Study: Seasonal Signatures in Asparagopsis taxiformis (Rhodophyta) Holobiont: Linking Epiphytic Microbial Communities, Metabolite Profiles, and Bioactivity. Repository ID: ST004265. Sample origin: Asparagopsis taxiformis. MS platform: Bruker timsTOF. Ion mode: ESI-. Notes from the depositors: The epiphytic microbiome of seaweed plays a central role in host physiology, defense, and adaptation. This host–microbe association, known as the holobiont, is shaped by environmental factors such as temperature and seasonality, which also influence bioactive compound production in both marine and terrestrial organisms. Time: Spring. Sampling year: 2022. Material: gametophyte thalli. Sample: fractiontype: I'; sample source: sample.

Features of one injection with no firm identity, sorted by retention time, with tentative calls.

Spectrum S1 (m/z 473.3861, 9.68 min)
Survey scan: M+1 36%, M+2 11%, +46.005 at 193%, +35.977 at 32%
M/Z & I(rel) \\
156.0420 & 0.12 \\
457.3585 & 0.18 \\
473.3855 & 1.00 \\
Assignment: Ion formula probably C27H53O6-. Another ion of the same compound would help confirm this.

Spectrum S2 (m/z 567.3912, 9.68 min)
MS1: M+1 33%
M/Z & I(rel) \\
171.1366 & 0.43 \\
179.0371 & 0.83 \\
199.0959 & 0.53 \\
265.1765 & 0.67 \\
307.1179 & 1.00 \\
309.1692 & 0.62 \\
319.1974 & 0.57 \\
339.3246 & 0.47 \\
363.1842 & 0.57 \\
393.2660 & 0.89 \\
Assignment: Ion formula probably C32H55O8-. This scan alone may not settle the call.

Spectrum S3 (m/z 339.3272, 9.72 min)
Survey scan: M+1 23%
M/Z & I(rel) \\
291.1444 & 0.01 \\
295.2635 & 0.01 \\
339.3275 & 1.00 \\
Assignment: Ion C22H43O2-, likely [M-H]- of C22H44O2; structure open. This scan alone may not settle the call. Estimated probability 0.78.
Candidates for C22H44O2 [M-H]-, with the chance of each: 0.39 behenic-acid, CCCCCCCCCCCCCCCCCCCCCC(=O)O; 0.61 other
Assigned peaks: m/z 339.3275 precursor; m/z 295.2635 C19H35O2-

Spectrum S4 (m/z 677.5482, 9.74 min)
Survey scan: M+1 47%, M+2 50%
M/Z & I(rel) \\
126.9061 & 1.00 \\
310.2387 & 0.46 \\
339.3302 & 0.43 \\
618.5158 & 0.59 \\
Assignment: Reads as inorganic or metal-containing ion. This scan alone may not settle the call. Estimated probability 0.78.

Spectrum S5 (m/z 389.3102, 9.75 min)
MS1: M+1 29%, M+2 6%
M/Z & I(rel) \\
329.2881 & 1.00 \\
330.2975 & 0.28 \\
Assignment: Ion formula probably C22H45O3S-. Another ion of the same compound would help confirm this. Estimated probability 0.56.
Assigned peaks: m/z 329.2881 C20H41OS-

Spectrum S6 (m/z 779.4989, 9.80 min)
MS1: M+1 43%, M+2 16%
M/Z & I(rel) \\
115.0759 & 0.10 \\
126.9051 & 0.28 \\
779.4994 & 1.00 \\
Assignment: Ion formula probably C40H75O12S-. This scan alone may not settle the call.

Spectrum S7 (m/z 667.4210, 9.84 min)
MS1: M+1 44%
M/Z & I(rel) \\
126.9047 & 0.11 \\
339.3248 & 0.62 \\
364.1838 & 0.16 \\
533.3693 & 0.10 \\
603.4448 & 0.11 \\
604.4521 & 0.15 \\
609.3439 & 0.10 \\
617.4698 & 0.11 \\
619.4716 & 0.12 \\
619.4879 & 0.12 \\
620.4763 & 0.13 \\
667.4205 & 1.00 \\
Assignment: Ion formula probably C40H59O8-. This scan alone may not settle the call.

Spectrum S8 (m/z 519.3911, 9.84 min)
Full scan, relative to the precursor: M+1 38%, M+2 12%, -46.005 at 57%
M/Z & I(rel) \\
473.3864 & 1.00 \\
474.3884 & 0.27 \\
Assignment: Ion formula probably C28H55O8-. Estimated probability 0.72.
Assigned peaks: m/z 473.3864 C27H53O6-

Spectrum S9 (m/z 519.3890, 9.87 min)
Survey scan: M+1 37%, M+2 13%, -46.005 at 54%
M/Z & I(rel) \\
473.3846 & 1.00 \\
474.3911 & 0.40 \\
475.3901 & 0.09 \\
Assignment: Ion formula probably C28H55O8-. Estimated probability 0.72.
Assigned peaks: m/z 473.3846 C27H53O6-

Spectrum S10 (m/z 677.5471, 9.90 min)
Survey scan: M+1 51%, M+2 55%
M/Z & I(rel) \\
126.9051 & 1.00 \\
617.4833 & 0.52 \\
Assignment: Reads as inorganic or metal-containing ion. This scan alone may not settle the call. Estimated probability 0.78.

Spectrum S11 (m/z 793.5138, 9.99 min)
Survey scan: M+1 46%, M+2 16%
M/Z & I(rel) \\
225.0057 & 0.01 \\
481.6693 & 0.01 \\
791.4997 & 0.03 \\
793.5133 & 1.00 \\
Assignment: Composition C41H77O12S-; not identified further. This scan alone may not settle the call.

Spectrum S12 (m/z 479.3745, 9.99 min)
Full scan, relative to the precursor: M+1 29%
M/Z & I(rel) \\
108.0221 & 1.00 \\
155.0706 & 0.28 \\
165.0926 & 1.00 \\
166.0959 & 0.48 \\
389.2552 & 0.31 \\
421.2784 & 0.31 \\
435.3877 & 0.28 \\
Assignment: Ion C29H51O5-, likely [M-H]- of C29H52O5; structure open. This scan alone may not settle the call. Estimated probability 0.89.
Assigned peaks: m/z 165.0926 C10H13O2-; m/z 155.0706 C8H11O3-; m/z 108.0221 C6H4O2-•

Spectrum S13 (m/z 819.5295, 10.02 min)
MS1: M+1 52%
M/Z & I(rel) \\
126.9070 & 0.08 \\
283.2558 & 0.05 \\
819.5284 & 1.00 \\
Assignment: Ion formula probably C43H79O12S-. This scan alone may not settle the call.

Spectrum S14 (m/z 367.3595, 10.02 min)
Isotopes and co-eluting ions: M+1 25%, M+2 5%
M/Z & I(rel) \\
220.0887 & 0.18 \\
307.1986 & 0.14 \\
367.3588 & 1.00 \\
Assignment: Ion formula probably C24H47O2-.

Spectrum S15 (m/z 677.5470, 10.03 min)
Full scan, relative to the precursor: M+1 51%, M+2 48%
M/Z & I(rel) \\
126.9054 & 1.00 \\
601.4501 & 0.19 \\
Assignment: Reads as inorganic or metal-containing ion. This scan alone may not settle the call. Estimated probability 0.78.
